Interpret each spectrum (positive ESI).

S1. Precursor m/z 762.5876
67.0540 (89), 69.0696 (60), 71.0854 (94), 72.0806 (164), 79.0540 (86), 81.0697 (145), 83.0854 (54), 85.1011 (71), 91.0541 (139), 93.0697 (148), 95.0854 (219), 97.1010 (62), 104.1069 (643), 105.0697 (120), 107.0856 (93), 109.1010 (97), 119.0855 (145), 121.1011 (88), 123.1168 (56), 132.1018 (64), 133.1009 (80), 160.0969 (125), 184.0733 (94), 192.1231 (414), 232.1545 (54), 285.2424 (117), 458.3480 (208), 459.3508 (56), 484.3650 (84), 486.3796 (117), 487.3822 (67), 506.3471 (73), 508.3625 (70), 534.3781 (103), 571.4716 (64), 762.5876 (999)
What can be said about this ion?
Small ions: 160.0969 C7H14NO3+, 133.1009 C10H13+, 132.1018 C6H14NO2+, 123.1168 C9H15+, 121.1011 C9H13+, 119.0855 C9H11+, 109.1010 C8H13+, 107.0856 C8H11+, 105.0697 C8H9+, 104.1069 C5H14NO+, 97.1010 C7H13+, 95.0854 C7H11+, 93.0697 C7H9+, 91.0541 C7H7+, 85.1011 C6H13+, 83.0854 C6H11+, 81.0697 C6H9+, 79.0540 C6H7+, 72.0806 C4H10N+, 71.0854 C5H11+, 69.0696 C5H9+, 67.0540 C5H7+. No formula scored well. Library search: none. Observed at 1237 s.

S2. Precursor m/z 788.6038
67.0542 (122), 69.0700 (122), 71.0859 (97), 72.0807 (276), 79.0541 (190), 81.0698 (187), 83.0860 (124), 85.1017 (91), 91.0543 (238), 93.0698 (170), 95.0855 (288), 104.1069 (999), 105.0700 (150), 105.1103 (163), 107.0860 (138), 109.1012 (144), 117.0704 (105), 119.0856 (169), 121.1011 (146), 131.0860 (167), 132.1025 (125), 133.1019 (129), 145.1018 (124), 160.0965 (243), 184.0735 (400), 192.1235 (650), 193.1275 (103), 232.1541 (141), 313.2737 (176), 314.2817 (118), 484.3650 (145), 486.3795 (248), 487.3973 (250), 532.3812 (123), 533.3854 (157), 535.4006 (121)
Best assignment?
Small ions: 160.0965 C7H14NO3+, 131.0860 C10H11+, 121.1011 C9H13+, 119.0856 C9H11+, 117.0704 C9H9+, 109.1012 C8H13+, 107.0860 C8H11+, 105.0700 C8H9+, 104.1069 C5H14NO+, 95.0855 C7H11+, 93.0698 C7H9+, 91.0543 C7H7+, 85.1017 C6H13+, 83.0860 C6H11+, 81.0698 C6H9+, 79.0541 C6H7+, 72.0807 C4H10N+, 71.0859 C5H11+, 69.0700 C5H9+, 67.0542 C5H7+. No formula scored well. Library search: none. Observed at 1248 s.

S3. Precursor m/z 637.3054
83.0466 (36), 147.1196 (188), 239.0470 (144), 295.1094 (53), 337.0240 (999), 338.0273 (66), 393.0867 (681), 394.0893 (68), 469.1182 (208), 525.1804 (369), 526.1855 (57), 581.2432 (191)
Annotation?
Tentative composition C33H51O8P2+. Estimated probability 0.58. Observed at 1254 s.
Peak formulas, by exact mass: 239.0470 C11H12O4P+; 295.1094 C15H20O4P+; 337.0240 C11H15O8P2+; 393.0867 C15H23O8P2+; 469.1182 C21H27O8P2+; 525.1804 C25H35O8P2+; 581.2432 C29H43O8P2+ (C4H8 lost)
Chance of each structure for C33H50O8P2 [M+H]+: CC(C)(C)c1ccc(OP2(=O)OCC3(CO2)COP(=O)(Oc2ccc(C(C)(C)C)cc2C(C)(C)C)OC3)c(C(C)(C)C)c1, p=0.47; none of these, p=0.53

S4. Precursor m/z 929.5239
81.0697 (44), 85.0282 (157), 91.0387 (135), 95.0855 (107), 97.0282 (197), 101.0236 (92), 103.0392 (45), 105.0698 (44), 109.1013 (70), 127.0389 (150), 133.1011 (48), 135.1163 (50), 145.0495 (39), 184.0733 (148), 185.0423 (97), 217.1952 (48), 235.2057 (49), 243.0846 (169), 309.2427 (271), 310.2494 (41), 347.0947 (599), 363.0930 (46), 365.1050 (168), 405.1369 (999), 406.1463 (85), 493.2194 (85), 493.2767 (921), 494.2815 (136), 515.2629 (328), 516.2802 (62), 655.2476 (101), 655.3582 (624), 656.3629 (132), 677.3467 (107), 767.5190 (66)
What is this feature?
Small ions: 135.1163 C10H15+, 127.0389 C6H7O3+, 109.1013 C8H13+, 101.0236 C4H5O3+, 97.0282 C5H5O2+, 95.0855 C7H11+, 91.0387 C3H7O3+, 85.0282 C4H5O2+. No formula scored well. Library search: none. Observed at 1269 s.

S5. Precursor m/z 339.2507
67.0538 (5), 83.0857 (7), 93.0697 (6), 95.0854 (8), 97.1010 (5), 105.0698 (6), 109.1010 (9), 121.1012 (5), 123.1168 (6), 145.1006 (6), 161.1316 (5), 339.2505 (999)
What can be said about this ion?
[M+Na]+ of C18H36O4; a weak lead is 9,10-Dihydroxystearic acid, CCCCCCCCC(O)C(O)CCCCCCCC(=O)O or something close to it. Likely class: Fatty Acyls. Estimated probability 0.55. Observed at 1249 s.
Peak formulas, by exact mass: 67.0538 C5H7+; 83.0857 C6H11+; 93.0697 C7H9+; 95.0854 C7H11+; 97.1010 C7H13+; 105.0698 C8H9+; 109.1010 C8H13+; 121.1012 C9H13+; 123.1168 C9H15+; 145.1006 C11H13+; 161.1316 C12H17+; 339.2505 C18H36NaO4+ precursor
Chance of each structure for C18H36O4 [M+Na]+: 9,10-Dihydroxystearic acid, CCCCCCCCC(O)C(O)CCCCCCCC(=O)O, p=0.55; none of these, p=0.45

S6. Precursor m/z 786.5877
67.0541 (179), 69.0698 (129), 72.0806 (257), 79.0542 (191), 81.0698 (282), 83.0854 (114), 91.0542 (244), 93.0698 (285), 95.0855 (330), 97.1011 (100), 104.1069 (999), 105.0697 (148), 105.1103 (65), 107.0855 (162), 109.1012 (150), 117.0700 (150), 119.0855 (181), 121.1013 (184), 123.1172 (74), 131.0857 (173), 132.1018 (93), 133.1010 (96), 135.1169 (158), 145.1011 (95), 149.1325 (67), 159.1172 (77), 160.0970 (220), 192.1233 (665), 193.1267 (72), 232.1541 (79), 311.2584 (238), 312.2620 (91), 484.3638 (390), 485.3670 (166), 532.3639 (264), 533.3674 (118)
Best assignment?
Tentative composition C47H80NO8+. Observed at 1227 s.
Peak formulas, by exact mass: 67.0541 C5H7+; 69.0698 C5H9+; 72.0806 C4H10N+; 79.0542 C6H7+; 81.0698 C6H9+; 83.0854 C6H11+; 91.0542 C7H7+; 93.0698 C7H9+; 95.0855 C7H11+; 97.1011 C7H13+; 104.1069 C5H14NO+; 105.0697 C8H9+; 107.0855 C8H11+; 109.1012 C8H13+; 117.0700 C9H9+; 119.0855 C9H11+; 121.1013 C9H13+; 123.1172 C9H15+; 131.0857 C10H11+; 132.1018 C6H14NO2+; 133.1010 C10H13+; 135.1169 C10H15+; 145.1011 C11H13+; 149.1325 C11H17+; 159.1172 C12H15+; 160.0970 C7H14NO3+; 192.1233 C8H18NO4+; 232.1541 C11H22NO4+; 311.2584 C19H35O3+; 484.3638 C27H50NO6+; 532.3639 C31H50NO6+

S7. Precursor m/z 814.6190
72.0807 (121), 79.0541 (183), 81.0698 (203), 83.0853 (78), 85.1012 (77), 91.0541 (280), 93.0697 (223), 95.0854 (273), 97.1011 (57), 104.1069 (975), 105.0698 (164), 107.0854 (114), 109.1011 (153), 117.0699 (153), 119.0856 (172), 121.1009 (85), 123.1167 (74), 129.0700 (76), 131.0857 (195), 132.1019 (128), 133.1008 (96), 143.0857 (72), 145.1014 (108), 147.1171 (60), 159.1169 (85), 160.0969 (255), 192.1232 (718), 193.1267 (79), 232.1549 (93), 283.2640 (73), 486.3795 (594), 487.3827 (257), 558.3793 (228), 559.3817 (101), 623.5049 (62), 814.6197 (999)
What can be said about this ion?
Small ions: 160.0969 C7H14NO3+, 159.1169 C12H15+, 147.1171 C11H15+, 145.1014 C11H13+, 143.0857 C11H11+, 133.1008 C10H13+, 132.1019 C6H14NO2+, 131.0857 C10H11+, 129.0700 C10H9+, 123.1167 C9H15+, 121.1009 C9H13+, 119.0856 C9H11+, 117.0699 C9H9+, 109.1011 C8H13+, 107.0854 C8H11+, 105.0698 C8H9+, 104.1069 C5H14NO+, 97.1011 C7H13+, 95.0854 C7H11+, 93.0697 C7H9+, 91.0541 C7H7+, 85.1012 C6H13+, 83.0853 C6H11+, 81.0698 C6H9+, 79.0541 C6H7+, 72.0807 C4H10N+. No formula scored well. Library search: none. Observed at 1256 s.

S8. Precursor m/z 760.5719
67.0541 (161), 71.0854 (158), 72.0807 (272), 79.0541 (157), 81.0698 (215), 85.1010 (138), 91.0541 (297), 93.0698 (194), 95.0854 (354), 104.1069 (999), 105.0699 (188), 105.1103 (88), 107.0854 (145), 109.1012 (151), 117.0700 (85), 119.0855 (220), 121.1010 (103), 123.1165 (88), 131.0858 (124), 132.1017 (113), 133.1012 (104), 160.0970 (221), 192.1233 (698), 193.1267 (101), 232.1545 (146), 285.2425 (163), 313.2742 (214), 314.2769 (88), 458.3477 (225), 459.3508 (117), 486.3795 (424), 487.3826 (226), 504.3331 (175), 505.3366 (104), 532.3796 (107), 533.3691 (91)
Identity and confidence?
Likely formula C45H77NO8 ([M+H]+, ion C45H78NO8+). Likely class: Glycerolipids. Estimated probability 0.73. Observed at 1229 s.
Peak formulas, by exact mass: 67.0541 C5H7+; 71.0854 C5H11+; 72.0807 C4H10N+; 79.0541 C6H7+; 81.0698 C6H9+; 85.1010 C6H13+; 91.0541 C7H7+; 93.0698 C7H9+; 95.0854 C7H11+; 104.1069 C5H14NO+; 105.0699 C8H9+; 107.0854 C8H11+; 109.1012 C8H13+; 117.0700 C9H9+; 119.0855 C9H11+; 121.1010 C9H13+; 123.1165 C9H15+; 131.0858 C10H11+; 132.1017 C6H14NO2+; 133.1012 C10H13+; 160.0970 C7H14NO3+; 192.1233 C8H18NO4+; 232.1545 C11H22NO4+; 285.2425 C17H33O3+; 313.2742 C19H37O3+; 458.3477 C25H48NO6+; 486.3795 C27H52NO6+; 504.3331 C29H46NO6+

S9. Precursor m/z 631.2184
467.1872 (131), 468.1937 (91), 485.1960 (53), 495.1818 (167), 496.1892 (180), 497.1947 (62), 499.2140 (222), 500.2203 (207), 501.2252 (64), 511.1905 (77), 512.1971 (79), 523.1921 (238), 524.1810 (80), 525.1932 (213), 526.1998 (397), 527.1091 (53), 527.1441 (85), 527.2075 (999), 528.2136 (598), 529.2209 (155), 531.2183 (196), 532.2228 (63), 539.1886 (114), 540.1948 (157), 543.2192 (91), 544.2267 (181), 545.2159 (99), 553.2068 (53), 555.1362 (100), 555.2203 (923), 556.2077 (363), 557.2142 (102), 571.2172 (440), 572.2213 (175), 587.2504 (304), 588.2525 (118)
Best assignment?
Tentative composition C36H31N4O7+. A better scan would help confirm this. Observed at 1267 s.

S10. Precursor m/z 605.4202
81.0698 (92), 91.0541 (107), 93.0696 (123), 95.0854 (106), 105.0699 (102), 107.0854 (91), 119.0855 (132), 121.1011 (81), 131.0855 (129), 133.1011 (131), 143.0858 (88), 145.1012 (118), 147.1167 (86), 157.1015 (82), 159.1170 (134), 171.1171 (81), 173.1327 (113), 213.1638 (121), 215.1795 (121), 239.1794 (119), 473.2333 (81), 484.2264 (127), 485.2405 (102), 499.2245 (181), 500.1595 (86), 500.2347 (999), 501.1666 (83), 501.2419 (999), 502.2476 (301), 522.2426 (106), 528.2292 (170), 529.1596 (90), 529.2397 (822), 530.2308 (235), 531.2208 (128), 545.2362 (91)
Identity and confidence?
Small ions: 173.1327 C13H17+, 171.1171 C13H15+, 159.1170 C12H15+, 157.1015 C12H13+, 147.1167 C11H15+, 145.1012 C11H13+, 143.0858 C11H11+, 133.1011 C10H13+, 131.0855 C10H11+, 121.1011 C9H13+, 119.0855 C9H11+, 107.0854 C8H11+, 105.0699 C8H9+, 95.0854 C7H11+, 93.0696 C7H9+, 91.0541 C7H7+, 81.0698 C6H9+. No formula scored well. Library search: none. Observed at 1251 s.

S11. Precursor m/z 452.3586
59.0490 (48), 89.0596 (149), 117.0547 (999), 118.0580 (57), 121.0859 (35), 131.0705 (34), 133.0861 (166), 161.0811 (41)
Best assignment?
[M+NH4]+ of C23H46O7; a weak lead is CCCCCCCCCCCCOCCOCCOCCOCCOCC(=O)OC or something close to it. Likely class: Carboxylic acids and derivatives. Estimated probability 0.62. Observed at 1214 s.
Peak formulas, by exact mass: 59.0490 C3H7O+; 89.0596 C4H9O2+; 117.0547 C5H9O3+; 133.0861 C6H13O3+; 161.0811 C7H13O4+
Chance of each structure for C23H46O7 [M+NH4]+: CCCCCCCCCCCCOCCOCCOCCOCCOCC(=O)OC, p=0.62; CCCCCCCCCCCCOCCOCCOCCOCCOCCC(=O)O, p=0.04; none of these, p=0.34

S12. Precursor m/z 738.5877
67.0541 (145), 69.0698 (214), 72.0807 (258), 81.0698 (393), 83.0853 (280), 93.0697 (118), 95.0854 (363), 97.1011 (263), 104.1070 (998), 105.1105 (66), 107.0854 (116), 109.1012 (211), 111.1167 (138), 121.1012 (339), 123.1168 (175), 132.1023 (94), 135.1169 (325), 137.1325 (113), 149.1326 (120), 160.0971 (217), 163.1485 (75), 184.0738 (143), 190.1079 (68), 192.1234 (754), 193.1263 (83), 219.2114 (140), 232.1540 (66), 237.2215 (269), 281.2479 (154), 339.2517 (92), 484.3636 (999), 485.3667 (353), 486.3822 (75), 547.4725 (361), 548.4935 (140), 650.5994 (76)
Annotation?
Formula candidates: C43H80NO8+ 0.88. Top candidate: [M+H]+ of C43H79NO8. Under C43H80NO8+: assigned ions: 547.4725 C35H63O4+, 484.3636 C27H50NO6+, 339.2517 C20H35O4+, 281.2479 C18H33O2+, 237.2215 C16H29O+, 232.1540 C11H22NO4+, 219.2114 C16H27+, 192.1234 C8H18NO4+, 190.1079 C8H16NO4+, 163.1485 C12H19+, 160.0971 C7H14NO3+, 149.1326 C11H17+, 137.1325 C10H17+, 135.1169 C10H15+, 132.1023 C6H14NO2+, 123.1168 C9H15+, 121.1012 C9H13+, 111.1167 C8H15+, 109.1012 C8H13+, 107.0854 C8H11+, 104.1070 C5H14NO+, 97.1011 C7H13+, 95.0854 C7H11+, 93.0697 C7H9+, 83.0853 C6H11+, 81.0698 C6H9+, 72.0807 C4H10N+, 69.0698 C5H9+, 67.0541 C5H7+. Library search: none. Observed at 1245 s.

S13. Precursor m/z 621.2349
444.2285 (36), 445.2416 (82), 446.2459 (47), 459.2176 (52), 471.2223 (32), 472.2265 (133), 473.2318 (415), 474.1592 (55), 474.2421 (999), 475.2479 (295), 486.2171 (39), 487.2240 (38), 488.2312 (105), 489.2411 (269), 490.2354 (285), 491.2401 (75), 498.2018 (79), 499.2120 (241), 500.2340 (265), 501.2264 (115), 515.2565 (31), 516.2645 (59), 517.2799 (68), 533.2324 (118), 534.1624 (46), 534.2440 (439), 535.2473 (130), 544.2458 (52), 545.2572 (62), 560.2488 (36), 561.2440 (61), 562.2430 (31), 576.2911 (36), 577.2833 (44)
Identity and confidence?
Formula candidates: C30H36F3N4O5S+ 0.14. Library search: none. Observed at 1250 s.

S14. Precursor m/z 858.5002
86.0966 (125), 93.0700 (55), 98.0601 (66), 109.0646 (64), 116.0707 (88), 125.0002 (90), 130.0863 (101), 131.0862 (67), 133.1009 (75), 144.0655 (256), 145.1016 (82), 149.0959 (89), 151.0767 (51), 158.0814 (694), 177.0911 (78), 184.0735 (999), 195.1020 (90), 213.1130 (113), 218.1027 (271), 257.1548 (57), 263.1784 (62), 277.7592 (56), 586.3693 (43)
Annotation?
Small ions: 158.0814 C7H12NO3+, 149.0959 C10H13O+, 145.1016 C11H13+, 144.0655 C6H10NO3+, 133.1009 C10H13+, 130.0863 C6H12NO2+, 116.0707 C5H10NO2+, 109.0646 C7H9O+, 98.0601 C5H8NO+, 93.0700 C7H9+, 86.0966 C5H12N+. No formula scored well. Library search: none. Observed at 1263 s.

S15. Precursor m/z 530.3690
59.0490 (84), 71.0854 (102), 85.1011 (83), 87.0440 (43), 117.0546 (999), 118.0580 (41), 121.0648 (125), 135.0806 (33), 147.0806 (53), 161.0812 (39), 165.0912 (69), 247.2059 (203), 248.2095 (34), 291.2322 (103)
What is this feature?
[M+NH4]+ of C28H48O8; a weak lead is CCCCCCCCCc1ccc(OCCOCCOCCOCCOCCOCC(=O)OC)cc1 or something close to it. Estimated probability 0.51. Observed at 1217 s.
Peak formulas, by exact mass: 59.0490 C3H7O+; 71.0854 C5H11+; 85.1011 C6H13+; 87.0440 C4H7O2+; 117.0546 C5H9O3+; 121.0648 C8H9O+; 147.0806 C10H11O+; 165.0912 C10H13O2+; 247.2059 C17H27O+; 291.2322 C19H31O2+
Chance of each structure for C28H48O8 [M+NH4]+: CCCCCCCCCc1ccc(OCCOCCOCCOCCOCCOCC(=O)OC)cc1, p=0.27; CCCCCCC(C)(C)c1ccc(OCCOCCOCCOCCOCCOCC(=O)OC)cc1 (in silico), p=0.09; none of these, p=0.64

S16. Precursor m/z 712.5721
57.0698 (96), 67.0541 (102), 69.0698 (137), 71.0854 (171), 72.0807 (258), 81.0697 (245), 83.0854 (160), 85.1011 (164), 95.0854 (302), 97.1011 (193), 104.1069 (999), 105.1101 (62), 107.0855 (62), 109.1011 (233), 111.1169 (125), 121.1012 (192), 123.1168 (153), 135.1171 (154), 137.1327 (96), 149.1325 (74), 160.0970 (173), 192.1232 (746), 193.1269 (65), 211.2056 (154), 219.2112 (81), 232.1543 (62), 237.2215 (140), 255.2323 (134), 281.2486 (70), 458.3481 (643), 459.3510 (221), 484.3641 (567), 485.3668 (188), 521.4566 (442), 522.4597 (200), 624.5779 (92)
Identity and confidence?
Tentative composition C41H78NO8+. Observed at 1239 s.
Peak formulas, by exact mass: 57.0698 C4H9+; 67.0541 C5H7+; 69.0698 C5H9+; 71.0854 C5H11+; 72.0807 C4H10N+; 81.0697 C6H9+; 83.0854 C6H11+; 85.1011 C6H13+; 95.0854 C7H11+; 97.1011 C7H13+; 104.1069 C5H14NO+; 107.0855 C8H11+; 109.1011 C8H13+; 111.1169 C8H15+; 121.1012 C9H13+; 123.1168 C9H15+; 135.1171 C10H15+; 137.1327 C10H17+; 149.1325 C11H17+; 160.0970 C7H14NO3+; 192.1232 C8H18NO4+; 211.2056 C14H27O+; 219.2112 C16H27+; 232.1543 C11H22NO4+; 237.2215 C16H29O+; 255.2323 C16H31O2+; 458.3481 C25H48NO6+; 484.3641 C27H50NO6+; 521.4566 C33H61O4+

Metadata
Source given for the study: environmental samples
MS platform: Q Exactive
Study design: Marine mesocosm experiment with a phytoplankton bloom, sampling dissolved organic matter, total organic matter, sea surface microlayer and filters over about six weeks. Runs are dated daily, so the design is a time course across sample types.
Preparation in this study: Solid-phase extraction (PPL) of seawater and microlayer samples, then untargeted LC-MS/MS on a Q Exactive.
Sample: extract: solid-phase extraction (PPL); material: total organic matter; setting: seaspray mesocosm
Data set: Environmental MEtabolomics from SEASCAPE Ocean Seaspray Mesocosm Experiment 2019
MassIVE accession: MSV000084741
